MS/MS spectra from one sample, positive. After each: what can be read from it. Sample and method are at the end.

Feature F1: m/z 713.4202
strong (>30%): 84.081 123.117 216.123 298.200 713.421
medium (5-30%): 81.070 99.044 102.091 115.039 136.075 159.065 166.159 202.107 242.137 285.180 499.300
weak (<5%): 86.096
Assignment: Tentative composition C36H61N2O12+. Estimated probability 0.67. Retention 147 s.

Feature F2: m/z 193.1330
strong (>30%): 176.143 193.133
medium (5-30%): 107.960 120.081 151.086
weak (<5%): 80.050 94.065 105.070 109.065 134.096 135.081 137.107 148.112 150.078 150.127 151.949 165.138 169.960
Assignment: Precursor loses C3H6 to 151.086. Likely formula C11H16N2O ([M+H]+, ion C11H17N2O+). Retention 150 s.

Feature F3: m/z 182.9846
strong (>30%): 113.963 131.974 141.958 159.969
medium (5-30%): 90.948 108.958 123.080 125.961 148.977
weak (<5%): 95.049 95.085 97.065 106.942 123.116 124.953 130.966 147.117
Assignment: Reads as iron adduct ion (FeC5H7N2O2+). A better scan would help confirm this. Estimated probability 0.92. Retention 151 s.

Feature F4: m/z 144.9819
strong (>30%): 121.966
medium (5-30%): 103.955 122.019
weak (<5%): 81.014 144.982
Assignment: Likely inorganic or metal-containing ion. Estimated probability 0.80. Retention 152 s.

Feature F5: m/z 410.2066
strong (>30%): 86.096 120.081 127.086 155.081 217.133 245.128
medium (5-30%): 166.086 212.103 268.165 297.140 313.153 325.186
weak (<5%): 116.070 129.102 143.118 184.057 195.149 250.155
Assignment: [M+H]+ of C23H27N3O4; a weak lead is Pro-Phe-Phe, O=C(O)C(Cc1ccccc1)NC(=O)C(Cc1ccccc1)NC(=O)C1CCCN1 or something close to it. Likely class: Carboxylic acids and derivatives. Estimated probability 0.70. Retention 153 s.
Chance of each structure for C23H27N3O4 [M+H]+: Pro-Phe-Phe, O=C(O)C(Cc1ccccc1)NC(=O)C(Cc1ccccc1)NC(=O)C1CCCN1 (0.70); something else (0.30)

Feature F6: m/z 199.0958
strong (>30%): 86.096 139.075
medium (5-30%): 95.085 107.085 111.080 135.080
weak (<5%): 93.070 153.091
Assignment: Precursor loses C2H4O2 to 139.075. Low-mass fragments fit 135.080 C9H11O+, 111.080 C7H11O+, 107.085 C8H11+, 95.085 C7H11+. No confident formula. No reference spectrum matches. Retention 155 s.

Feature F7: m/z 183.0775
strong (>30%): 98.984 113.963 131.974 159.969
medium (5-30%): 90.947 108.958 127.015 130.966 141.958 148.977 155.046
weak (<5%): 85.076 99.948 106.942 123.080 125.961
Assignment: Precursor loses C4H8 to 127.015. Tentative composition C6H16O4P+. A better scan would help confirm this. Some main peaks are unassigned, so the spectrum may be mixed. Retention 156 s.

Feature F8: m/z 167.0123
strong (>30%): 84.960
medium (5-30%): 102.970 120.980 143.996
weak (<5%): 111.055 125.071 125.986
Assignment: Likely inorganic or metal-containing ion. Estimated probability 0.80. Retention 157 s.

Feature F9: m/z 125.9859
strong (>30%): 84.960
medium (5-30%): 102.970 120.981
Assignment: Reads as calcium adduct ion (CaC3H4NO2+). Estimated probability 0.65. Retention 159 s.

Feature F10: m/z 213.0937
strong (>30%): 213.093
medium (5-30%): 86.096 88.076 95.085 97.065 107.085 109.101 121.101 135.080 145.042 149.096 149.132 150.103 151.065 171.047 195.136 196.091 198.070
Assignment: Precursor loses C3H6 to 171.047. Low-mass fragments fit 149.132 C11H17+, 135.080 C9H11O+, 97.065 C6H9O+, 95.085 C7H11+, 88.076 C4H10NO+. No confident formula. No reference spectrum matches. Retention 161 s.

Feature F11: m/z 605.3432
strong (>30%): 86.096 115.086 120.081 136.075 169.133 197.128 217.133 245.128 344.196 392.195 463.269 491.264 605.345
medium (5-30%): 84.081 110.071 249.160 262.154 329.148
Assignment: Tentative composition C33H45N6O5+. Estimated probability 0.63. Retention 162 s.

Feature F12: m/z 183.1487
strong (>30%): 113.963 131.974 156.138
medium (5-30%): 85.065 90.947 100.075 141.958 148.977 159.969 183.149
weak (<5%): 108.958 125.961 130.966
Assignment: Precursor loses HCN to 156.138. The ion is C10H19N2O+. A better scan would help confirm this. Some main peaks are unassigned, so the spectrum may be mixed. Retention 163 s.

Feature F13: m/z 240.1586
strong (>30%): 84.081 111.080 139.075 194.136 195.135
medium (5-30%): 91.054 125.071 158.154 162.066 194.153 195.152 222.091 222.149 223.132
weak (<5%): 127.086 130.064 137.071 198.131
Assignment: Precursor loses H2O to 222.149. The ion is C13H22NO3+. A better scan would help confirm this. Estimated probability 0.95. Retention 168 s.

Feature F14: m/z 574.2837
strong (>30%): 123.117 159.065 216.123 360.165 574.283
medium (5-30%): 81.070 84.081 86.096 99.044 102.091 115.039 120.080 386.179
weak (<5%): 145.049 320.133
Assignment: Fragments: 216.123 C10H18NO4+, 159.065 C7H11O4+. Tentative composition C27H44NO12+. Estimated probability 0.78. Retention 174 s.

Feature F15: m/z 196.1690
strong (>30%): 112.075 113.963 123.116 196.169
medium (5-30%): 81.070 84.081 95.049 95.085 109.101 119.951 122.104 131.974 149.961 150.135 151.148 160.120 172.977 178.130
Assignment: Precursor loses CH3NO to 151.148. Tentative composition C12H22NO+. Estimated probability 0.81. Retention 178 s.

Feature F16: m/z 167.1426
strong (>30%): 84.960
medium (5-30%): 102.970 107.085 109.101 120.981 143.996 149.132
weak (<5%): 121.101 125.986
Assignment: Assigned ions: 149.132 C11H17+, 109.101 C8H13+, 107.085 C8H11+. The ion is C11H19O+. Some main peaks are unassigned, so the spectrum may be mixed. Retention 179 s.

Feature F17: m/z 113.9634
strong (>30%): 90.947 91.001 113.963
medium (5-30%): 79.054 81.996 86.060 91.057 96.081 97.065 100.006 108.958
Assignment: No confident formula. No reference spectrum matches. Retention 181 s.

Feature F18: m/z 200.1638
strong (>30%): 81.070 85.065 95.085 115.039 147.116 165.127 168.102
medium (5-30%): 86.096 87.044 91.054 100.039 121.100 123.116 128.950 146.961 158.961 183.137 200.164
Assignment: Precursor loses NH3 to 183.137, H2O + NH3 to 165.127. The ion is C11H22NO2+. Estimated probability 0.96. Retention 182 s.

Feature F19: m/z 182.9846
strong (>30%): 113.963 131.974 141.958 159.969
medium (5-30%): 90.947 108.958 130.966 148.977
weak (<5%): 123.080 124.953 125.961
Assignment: Likely inorganic or metal-containing ion. Estimated probability 0.80. Retention 183 s.

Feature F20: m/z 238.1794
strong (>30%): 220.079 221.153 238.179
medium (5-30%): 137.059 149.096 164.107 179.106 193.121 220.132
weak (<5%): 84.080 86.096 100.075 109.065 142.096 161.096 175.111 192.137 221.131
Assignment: Precursor loses NH3 to 221.153, C2H7N to 193.121, C3H9N to 179.106. Tentative composition C14H24NO2+. Estimated probability 0.81. Retention 184 s.
Chance of each structure for C14H23NO2 [M+H]+: 2,5-Dimethoxy-4-propylamphetamine, CCCc1cc(OC)c(CC(C)N)cc1OC (0.17); 1-(3-methoxy-4-propoxyphenyl)-2-methylpropan-1-amine, CCCOc1ccc(C(N)C(C)C)cc1OC (0.03); something else (0.80)

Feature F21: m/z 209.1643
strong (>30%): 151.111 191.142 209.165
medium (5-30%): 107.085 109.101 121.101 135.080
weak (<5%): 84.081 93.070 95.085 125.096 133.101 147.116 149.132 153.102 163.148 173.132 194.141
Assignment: Fragment formulas: 151.111 C10H15O+, 135.080 C9H11O+. Likely formula C12H20N2O ([M+H]+, ion C12H21N2O+). Estimated probability 0.85. Retention 186 s.

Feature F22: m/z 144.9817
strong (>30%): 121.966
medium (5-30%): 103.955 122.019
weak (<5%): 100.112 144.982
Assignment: Likely inorganic or metal-containing ion. Estimated probability 0.80. Retention 190 s.

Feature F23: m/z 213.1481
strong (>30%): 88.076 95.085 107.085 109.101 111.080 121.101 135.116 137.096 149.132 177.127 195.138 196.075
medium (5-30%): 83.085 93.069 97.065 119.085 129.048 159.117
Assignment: Precursor loses H2O to 195.138, 2 H2O to 177.127, 3 H2O to 159.117, CH2O2 + H2O to 149.132. Low-mass fragments fit 149.132 C11H17+, 137.096 C9H13O+, 135.116 C10H15+, 121.101 C9H13+, 109.101 C8H13+. No confident formula. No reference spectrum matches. Retention 191 s.

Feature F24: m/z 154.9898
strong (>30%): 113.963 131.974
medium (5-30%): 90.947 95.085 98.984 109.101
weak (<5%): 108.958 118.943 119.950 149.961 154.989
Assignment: Likely inorganic or metal-containing ion. Estimated probability 0.80. Retention 191 s.

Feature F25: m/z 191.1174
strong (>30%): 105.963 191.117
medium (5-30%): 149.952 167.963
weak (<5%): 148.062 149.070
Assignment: Tentative composition C11H15N2O+. A better scan would help confirm this. Retention 191 s.

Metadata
Organism or sample type: Homo sapiens
Acquired on: Q Exactive
Sample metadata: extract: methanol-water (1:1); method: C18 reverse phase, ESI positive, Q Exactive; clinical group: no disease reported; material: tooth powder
Project: phase2 1000 teeth
Repository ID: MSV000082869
